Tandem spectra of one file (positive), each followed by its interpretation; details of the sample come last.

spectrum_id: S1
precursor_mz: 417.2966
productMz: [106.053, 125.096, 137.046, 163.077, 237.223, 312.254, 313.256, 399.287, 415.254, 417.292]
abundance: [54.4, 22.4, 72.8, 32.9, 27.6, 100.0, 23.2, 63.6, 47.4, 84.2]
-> Precursor loses H2O to 399.287. Elutes at 7.2 min.

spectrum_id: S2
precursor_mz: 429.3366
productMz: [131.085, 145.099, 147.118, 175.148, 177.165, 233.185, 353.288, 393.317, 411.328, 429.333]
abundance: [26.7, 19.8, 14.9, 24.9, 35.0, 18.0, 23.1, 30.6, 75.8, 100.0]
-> Precursor loses H2O to 411.328, 2 H2O to 393.317. Candidate ion formulas, none certain: C28H45O3+, score 0.95. Under C28H45O3+: fragments: 411.328 C28H43O2+, 393.317 C28H41O+, 177.165 C13H21+, 175.148 C13H19+, 147.118 C11H15+, 131.085 C10H11+. Elutes at 7.2 min.

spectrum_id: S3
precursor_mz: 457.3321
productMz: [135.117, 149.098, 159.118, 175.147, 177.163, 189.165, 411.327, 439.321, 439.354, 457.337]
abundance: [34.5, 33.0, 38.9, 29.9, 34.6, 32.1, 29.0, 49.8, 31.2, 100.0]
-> Precursor loses CH2O2 to 411.327. Fragments with one fitting formula: 159.118 C12H15+, 149.098 C10H13O+, 135.117 C10H15+. Elutes at 7.2 min.

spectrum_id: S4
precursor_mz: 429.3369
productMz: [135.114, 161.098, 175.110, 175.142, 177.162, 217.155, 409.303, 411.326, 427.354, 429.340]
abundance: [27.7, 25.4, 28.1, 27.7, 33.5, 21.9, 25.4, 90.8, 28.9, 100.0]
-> Composition C28H45O3+; not identified further. Elutes at 7.2 min.

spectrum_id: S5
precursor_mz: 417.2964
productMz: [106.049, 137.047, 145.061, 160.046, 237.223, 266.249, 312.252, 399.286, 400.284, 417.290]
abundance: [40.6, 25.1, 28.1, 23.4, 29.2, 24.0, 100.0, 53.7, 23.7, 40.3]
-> Best ion formula, uncertain: C21H41N2O6+. Elutes at 7.2 min.

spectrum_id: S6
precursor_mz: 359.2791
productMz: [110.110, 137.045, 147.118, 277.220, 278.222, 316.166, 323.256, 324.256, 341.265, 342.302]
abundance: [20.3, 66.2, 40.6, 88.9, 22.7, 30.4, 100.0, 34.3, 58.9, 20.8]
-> Best ion formula, uncertain: C20H39O5+. Much of the strong signal is not assigned to this ion. Elutes at 7.3 min.

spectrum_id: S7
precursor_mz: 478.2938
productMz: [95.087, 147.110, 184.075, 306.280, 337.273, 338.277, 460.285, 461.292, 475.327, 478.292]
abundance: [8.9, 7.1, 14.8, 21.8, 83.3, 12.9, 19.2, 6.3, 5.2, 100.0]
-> Composition C23H45NO7P+; not identified further. Elutes at 7.2 min.

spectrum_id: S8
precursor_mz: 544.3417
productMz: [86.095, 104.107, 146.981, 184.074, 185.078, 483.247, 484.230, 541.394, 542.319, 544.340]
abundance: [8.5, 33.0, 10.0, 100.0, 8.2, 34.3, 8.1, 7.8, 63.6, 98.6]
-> Ion C28H51NO7P+, likely [M+H]+ of C28H50NO7P; structure open. Class: Glycerophospholipids. Elutes at 7.2 min.
Fragment ions: 104.107: C5H14NO+; 184.074: C5H15NO4P+; 544.340: C28H51NO7P+ (precursor)

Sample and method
Species: Mus musculus
MS platform: maXis
Strain: FVB
Extract: ethanol-water (9:1)
Health: FVB none
Time: 5 months
Treatment: normal chow diet
Method: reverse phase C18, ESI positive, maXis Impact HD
Material: feces
Antibiotics: none
Project: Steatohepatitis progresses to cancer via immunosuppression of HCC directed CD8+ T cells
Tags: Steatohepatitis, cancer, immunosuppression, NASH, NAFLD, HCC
